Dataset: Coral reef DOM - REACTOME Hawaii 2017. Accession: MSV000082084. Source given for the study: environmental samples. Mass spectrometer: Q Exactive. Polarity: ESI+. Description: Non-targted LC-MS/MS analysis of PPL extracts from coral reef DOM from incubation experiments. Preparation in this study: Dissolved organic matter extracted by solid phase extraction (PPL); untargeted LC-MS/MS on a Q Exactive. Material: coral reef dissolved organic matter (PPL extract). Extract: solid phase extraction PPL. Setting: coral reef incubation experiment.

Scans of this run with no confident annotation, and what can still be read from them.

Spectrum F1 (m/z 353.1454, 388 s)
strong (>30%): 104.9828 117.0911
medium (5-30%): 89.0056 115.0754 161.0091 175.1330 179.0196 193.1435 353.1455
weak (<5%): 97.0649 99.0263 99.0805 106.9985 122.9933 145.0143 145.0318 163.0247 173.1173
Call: Unknown.

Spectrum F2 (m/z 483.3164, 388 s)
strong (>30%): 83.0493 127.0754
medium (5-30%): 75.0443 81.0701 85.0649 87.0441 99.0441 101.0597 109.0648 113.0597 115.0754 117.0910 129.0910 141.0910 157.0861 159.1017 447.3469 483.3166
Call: Fragments with one fitting formula: 87.0441 C4H7O2+, 83.0493 C5H7O+, 81.0701 C6H9+.

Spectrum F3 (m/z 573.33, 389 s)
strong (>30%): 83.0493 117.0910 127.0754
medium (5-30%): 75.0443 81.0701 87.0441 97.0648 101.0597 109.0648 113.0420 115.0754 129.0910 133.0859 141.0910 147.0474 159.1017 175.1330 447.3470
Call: Fragments with one fitting formula: 87.0441 C4H7O2+, 83.0493 C5H7O+, 81.0701 C6H9+.

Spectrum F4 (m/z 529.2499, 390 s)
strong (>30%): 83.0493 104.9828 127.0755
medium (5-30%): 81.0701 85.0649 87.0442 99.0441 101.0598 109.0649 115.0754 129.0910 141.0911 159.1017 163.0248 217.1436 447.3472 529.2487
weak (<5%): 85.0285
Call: Fragments with one fitting formula: 87.0442 C4H7O2+, 83.0493 C5H7O+, 81.0701 C6H9+.

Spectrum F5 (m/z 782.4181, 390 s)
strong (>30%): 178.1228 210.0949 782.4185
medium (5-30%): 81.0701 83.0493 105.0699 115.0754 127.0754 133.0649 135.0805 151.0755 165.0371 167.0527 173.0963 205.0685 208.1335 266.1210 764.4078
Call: Fragments with one fitting formula: 105.0699 C8H9+, 83.0493 C5H7O+, 81.0701 C6H9+.

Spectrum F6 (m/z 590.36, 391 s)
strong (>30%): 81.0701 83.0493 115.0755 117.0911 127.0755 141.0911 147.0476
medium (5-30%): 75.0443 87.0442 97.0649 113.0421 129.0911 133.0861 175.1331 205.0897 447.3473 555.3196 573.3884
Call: Fragments with one fitting formula: 127.0755 C7H11O2+, 83.0493 C5H7O+, 81.0701 C6H9+.

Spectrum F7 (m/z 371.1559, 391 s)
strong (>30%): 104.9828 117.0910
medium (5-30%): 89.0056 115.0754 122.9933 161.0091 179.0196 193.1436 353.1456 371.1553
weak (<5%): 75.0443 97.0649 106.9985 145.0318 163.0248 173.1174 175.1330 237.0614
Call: Unassigned.

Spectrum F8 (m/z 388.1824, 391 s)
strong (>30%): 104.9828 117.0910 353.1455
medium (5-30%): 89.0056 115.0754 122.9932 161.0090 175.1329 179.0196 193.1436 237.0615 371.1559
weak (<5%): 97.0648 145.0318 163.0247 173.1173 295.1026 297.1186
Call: No confident match or formula.

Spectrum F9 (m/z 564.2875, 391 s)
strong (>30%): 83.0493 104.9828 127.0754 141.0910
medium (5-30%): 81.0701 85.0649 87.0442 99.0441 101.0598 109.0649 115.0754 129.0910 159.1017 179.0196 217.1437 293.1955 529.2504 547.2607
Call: Fragments with one fitting formula: 87.0442 C4H7O2+, 83.0493 C5H7O+, 81.0701 C6H9+.

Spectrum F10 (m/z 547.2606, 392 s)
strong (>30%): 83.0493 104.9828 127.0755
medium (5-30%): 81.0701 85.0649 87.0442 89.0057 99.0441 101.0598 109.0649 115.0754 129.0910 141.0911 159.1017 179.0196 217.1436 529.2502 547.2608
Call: Fragments with one fitting formula: 87.0442 C4H7O2+, 83.0493 C5H7O+, 81.0701 C6H9+.

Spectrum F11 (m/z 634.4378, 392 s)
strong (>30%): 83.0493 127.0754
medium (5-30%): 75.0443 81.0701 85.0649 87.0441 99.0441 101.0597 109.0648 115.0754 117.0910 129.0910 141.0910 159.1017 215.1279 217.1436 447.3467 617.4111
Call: Fragments with one fitting formula: 87.0441 C4H7O2+, 83.0493 C5H7O+, 81.0701 C6H9+.

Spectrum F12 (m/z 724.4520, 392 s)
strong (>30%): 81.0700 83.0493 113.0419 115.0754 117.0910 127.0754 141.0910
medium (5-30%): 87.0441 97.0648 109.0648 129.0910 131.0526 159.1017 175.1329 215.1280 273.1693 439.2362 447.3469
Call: Fragments with one fitting formula: 87.0441 C4H7O2+, 83.0493 C5H7O+, 81.0700 C6H9+.

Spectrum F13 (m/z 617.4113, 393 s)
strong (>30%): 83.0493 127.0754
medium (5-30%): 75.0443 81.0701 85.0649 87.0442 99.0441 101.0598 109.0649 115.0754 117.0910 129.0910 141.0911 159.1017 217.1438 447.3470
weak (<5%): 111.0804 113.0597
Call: Fragments with one fitting formula: 87.0442 C4H7O2+, 83.0493 C5H7O+, 81.0701 C6H9+.

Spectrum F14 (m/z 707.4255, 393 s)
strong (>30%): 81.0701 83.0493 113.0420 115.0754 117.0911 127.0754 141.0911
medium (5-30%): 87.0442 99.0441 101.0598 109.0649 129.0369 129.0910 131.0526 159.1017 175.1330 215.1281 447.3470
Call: Fragments with one fitting formula: 87.0442 C4H7O2+, 83.0493 C5H7O+, 81.0701 C6H9+.

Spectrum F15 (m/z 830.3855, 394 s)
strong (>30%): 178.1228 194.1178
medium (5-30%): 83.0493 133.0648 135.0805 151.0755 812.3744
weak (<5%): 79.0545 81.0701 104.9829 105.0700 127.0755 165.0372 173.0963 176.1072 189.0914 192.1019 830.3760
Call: Fragments with one fitting formula: 83.0493 C5H7O+.
